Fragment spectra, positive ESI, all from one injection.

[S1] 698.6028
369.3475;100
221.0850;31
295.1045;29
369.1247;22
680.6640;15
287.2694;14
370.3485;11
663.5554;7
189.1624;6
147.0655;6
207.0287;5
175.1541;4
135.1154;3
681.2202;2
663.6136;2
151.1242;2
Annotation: Tentative composition C45H80NO4+. This scan alone may not settle the call. It comes off at 518 s.

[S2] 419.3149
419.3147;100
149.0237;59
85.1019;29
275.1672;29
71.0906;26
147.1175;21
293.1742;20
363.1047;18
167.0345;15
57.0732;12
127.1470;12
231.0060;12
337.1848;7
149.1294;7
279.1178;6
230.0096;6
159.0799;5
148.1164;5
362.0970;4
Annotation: Likely formula C26H42O4 ([M+H]+, ion C26H43O4+). Class: Benzene and substituted derivatives. This scan alone may not settle the call. It comes off at 283 s.
Peaks: 419.3147 C26H43O4+ precursor | 293.1742 C17H25O4+ (C9H18 lost) | 167.0345 C8H7O4+ | 159.0799 C11H11O+ | 149.0237 C8H5O3+ | 147.1175 C11H15+ | 85.1019 C6H13+
Chance of each structure for C26H42O4 [M+H]+: 0.16 Diisononyl phthalate, CC(C)CCCCCCOC(=O)c1ccccc1C(=O)OCCCCCCC(C)C | 0.04 Octyl decyl phthalate, CCCCCCCCCCOC(=O)c1ccccc1C(=O)OCCCCCCCC | 0.03 bis(4,6-dimethylheptyl) benzene-1,2-dicarboxylate, CC(C)CC(C)CCCOC(=O)c1ccccc1C(=O)OCCCC(C)CC(C)C | 0.77 not listed

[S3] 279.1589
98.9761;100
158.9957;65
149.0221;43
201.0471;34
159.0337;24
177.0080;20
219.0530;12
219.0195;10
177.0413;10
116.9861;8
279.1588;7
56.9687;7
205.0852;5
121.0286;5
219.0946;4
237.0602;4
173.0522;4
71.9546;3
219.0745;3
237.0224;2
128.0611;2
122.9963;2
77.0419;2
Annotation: Likely calcium adduct ion: CaC10H27N2O4+. It comes off at 211 s.

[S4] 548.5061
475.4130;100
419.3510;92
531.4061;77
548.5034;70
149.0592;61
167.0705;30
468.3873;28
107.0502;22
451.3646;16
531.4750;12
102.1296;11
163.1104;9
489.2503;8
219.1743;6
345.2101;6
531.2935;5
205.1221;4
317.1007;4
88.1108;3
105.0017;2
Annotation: Likely Irganox 1076, CCCCCCCCCCCCCCCCCCOC(=O)CCc1cc(C(C)(C)C)c(O)c(C(C)(C)C)c1 or a close isomer (C35H62O3, [M+NH4]+). Class: Fatty Acyls. It comes off at 721 s.
Peaks: 548.5034 C35H66NO3+ precursor | 531.4750 C35H63O3+ (NH3 lost) | 475.4130 C31H55O3+ (C4H11N lost) | 419.3510 C27H47O3+ (C8H19N lost) | 219.1743 C15H23O+ | 205.1221 C13H17O2+ | 167.0705 C9H11O3+ | 149.0592 C9H9O2+ | 107.0502 C7H7O+
Chance of each structure for C35H62O3 [M+NH4]+: 0.34 Irganox 1076, CCCCCCCCCCCCCCCCCCOC(=O)CCc1cc(C(C)(C)C)c(O)c(C(C)(C)C)c1 | 0.06 octadecyl 3-(2,3-ditert-butyl-4-hydroxyphenyl)propanoate, CCCCCCCCCCCCCCCCCCOC(=O)CCc1ccc(O)c(C(C)(C)C)c1C(C)(C)C | 0.05 CC(C)CCCCCCCCCCCCCCCOC(=O)CCc1cc(C(C)(C)C)c(O)c(C(C)(C)C)c1 | 0.05 octadecyl 3-(2,6-ditert-butyl-4-hydroxyphenyl)propanoate, CCCCCCCCCCCCCCCCCCOC(=O)CCc1c(C(C)(C)C)cc(O)cc1C(C)(C)C | 0.04 octadecyl 3-(2,5-ditert-butyl-4-hydroxyphenyl)propanoate, CCCCCCCCCCCCCCCCCCOC(=O)CCc1cc(C(C)(C)C)c(O)cc1C(C)(C)C | 0.46 not listed

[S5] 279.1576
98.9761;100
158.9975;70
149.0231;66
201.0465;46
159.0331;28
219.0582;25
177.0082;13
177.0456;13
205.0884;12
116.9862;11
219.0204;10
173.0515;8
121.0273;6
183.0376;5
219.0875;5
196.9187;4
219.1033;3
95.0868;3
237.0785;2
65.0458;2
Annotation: Likely calcium adduct ion: CaC10H27N2O4+. It comes off at 193 s.

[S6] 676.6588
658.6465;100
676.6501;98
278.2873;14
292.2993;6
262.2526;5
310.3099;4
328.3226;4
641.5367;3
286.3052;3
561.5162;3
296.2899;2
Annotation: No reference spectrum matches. Formula candidates: C44H86NO3+, score 0.96. If right, neutral C44H85NO3, [M+H]+. Under C44H86NO3+: fragments: 658.6465 C44H84NO2+, 310.3099 C20H40NO+, 292.2993 C20H38N+, 262.2526 C18H32N+. It comes off at 528 s.

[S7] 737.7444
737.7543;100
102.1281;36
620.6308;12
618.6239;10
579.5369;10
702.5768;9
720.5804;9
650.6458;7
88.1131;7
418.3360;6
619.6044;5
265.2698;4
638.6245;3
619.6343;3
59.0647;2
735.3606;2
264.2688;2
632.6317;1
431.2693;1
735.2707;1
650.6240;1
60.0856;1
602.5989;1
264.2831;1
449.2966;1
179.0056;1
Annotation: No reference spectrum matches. Formula candidates: C47H97N2O3+, score 0.13. Small ions: 102.1281 C6H16N+, 88.1131 C5H14N+. It comes off at 523 s.

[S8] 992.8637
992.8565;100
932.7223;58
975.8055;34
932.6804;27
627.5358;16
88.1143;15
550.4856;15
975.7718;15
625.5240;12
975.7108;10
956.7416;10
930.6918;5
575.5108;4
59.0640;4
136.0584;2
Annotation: Tentative composition C64H114NO6+. It comes off at 623 s.

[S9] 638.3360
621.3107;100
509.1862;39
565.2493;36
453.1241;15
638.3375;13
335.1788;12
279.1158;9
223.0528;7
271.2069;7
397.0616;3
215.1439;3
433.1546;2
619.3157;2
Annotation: Tentative composition C33H54NO7P2+. It comes off at 292 s.
Peaks: 638.3375 C33H54NO7P2+ precursor | 621.3107 C33H51O7P2+ (NH3 lost) | 565.2493 C29H43O7P2+ (C4H11N lost) | 509.1862 C25H35O7P2+ (C8H19N lost) | 453.1241 C21H27O7P2+ (C12H27N lost) | 271.2069 C19H27O+
Chance of each structure for C33H50O7P2 [M+NH4]+: 0.39 CC(C)(C)c1ccc(OP2OCC3(CO2)COP(=O)(Oc2ccc(C(C)(C)C)cc2C(C)(C)C)OC3)c(C(C)(C)C)c1 | 0.61 not listed

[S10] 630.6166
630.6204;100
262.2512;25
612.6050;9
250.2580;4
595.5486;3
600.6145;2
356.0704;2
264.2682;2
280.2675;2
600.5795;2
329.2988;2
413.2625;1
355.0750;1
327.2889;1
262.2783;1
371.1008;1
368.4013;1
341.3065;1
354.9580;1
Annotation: Ion formula C42H80NO2+; adduct and structure open. Class: Sphingolipids. This scan alone may not settle the call. It comes off at 520 s.
Peaks: 630.6204 C42H80NO2+ precursor | 612.6050 C42H78NO+ (H2O lost) | 264.2682 C18H34N+ | 262.2512 C18H32N+

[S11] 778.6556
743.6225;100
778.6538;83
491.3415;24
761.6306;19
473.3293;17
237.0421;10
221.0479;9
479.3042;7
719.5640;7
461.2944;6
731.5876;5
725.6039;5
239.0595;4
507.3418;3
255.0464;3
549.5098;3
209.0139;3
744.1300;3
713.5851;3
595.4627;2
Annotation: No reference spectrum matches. No formula scored well. Neutral losses: NH3 to 761.6306, H2O + NH3 to 743.6225. It comes off at 551 s.

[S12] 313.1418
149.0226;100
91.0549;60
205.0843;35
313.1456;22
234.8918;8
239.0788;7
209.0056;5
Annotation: Likely Benzyl butyl phthalate, CCCCOC(=O)c1ccccc1C(=O)OCc1ccccc1 or a close isomer (C19H20O4, [M+H]+). It comes off at 1093 s.
Peaks: 313.1456 C19H21O4+ precursor | 149.0226 C8H5O3+ (C11H16O lost) | 91.0549 C7H7+
Chance of each structure for C19H20O4 [M+H]+: 0.45 Benzyl butyl phthalate, CCCCOC(=O)c1ccccc1C(=O)OCc1ccccc1 | 0.55 not listed

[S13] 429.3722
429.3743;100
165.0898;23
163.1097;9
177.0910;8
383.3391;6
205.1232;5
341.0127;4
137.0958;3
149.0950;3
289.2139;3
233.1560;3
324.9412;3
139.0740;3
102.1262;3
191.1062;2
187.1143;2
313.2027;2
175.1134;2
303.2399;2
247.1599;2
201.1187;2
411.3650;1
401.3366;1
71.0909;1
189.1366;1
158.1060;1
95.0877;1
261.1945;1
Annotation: Ion formula C29H49O2+; adduct and structure open. This scan alone may not settle the call. It comes off at 693 s.

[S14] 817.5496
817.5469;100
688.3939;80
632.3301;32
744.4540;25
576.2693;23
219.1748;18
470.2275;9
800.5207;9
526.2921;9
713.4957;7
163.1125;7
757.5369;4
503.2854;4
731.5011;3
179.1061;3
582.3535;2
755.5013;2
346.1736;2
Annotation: Tentative composition C48H73N4O7+. This scan alone may not settle the call. It comes off at 310 s.
Peaks: 817.5469 C48H73N4O7+ precursor | 800.5207 C48H70N3O7+ (NH3 lost) | 744.4540 C44H62N3O7+ (C4H11N lost) | 731.5011 C45H67N2O6+ (C3H6N2O lost) | 713.4957 C44H65N4O4+ (C4H8O3 lost) | 688.3939 C40H54N3O7+ (C8H19N lost) | 632.3301 C36H46N3O7+ (C12H27N lost) | 576.2693 C32H38N3O7+ | 503.2854 C26H39N4O6+ | 470.2275 C25H32N3O6+ | 219.1748 C15H23O+ | 179.1061 C11H15O2+ | 163.1125 C11H15O+

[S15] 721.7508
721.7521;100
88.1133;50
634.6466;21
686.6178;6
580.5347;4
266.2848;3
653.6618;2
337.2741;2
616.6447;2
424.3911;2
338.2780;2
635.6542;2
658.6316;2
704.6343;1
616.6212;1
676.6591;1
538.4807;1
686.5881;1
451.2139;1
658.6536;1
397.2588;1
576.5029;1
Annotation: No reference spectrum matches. Formula candidates: C47H97N2O2+, score 0.20. Small ions: 88.1133 C5H14N+. It comes off at 543 s.

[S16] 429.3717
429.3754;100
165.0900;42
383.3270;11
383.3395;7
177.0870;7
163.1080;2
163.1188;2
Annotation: Ion formula C29H49O2+; adduct and structure open. This scan alone may not settle the call. It comes off at 538 s.
Peaks: 429.3754 C29H49O2+ precursor | 165.0900 C10H13O2+

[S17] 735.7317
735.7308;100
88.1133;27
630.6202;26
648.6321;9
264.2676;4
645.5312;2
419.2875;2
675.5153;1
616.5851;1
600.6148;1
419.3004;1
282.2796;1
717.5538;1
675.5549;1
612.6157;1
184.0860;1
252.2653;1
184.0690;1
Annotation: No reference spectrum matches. Formula candidates: C47H95N2O3+, score 0.27. Small ions: 88.1133 C5H14N+. It comes off at 510 s.

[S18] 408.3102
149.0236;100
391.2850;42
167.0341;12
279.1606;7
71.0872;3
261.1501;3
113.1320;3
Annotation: Likely formula C24H38O4 ([M+NH4]+, ion C24H42NO4+). Class: Benzene and substituted derivatives. It comes off at 217 s.
Peaks: 391.2850 C24H39O4+ (NH3 lost) | 279.1606 C16H23O4+ (C8H19N lost) | 167.0341 C8H7O4+ | 149.0236 C8H5O3+
Chance of each structure for C24H38O4 [M+NH4]+: 0.30 Bis(2-ethylhexyl) terephthalate, CCCCC(CC)COC(=O)c1ccc(C(=O)OCC(CC)CCCC)cc1 | 0.09 bis(2-ethylhexyl) benzene-1,3-dicarboxylate, CCCCC(CC)COC(=O)c1cccc(C(=O)OCC(CC)CCCC)c1 | 0.06 dioctyl benzene-1,4-dicarboxylate, CCCCCCCCOC(=O)c1ccc(C(=O)OCCCCCCCC)cc1 | 0.04 bis(6-methylheptyl) benzene-1,3-dicarboxylate, CC(C)CCCCCOC(=O)c1cccc(C(=O)OCCCCCC(C)C)c1 | 0.04 dioctyl benzene-1,3-dicarboxylate, CCCCCCCCOC(=O)c1cccc(C(=O)OCCCCCCCC)c1 | 0.47 not listed

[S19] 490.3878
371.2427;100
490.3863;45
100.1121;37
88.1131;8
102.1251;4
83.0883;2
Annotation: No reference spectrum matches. No formula scored well. Small ions: 100.1121 C6H14N+, 88.1131 C5H14N+. It comes off at 838 s.

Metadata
Source: Homo sapiens
Material: plasma
Clinical group: control
Dataset: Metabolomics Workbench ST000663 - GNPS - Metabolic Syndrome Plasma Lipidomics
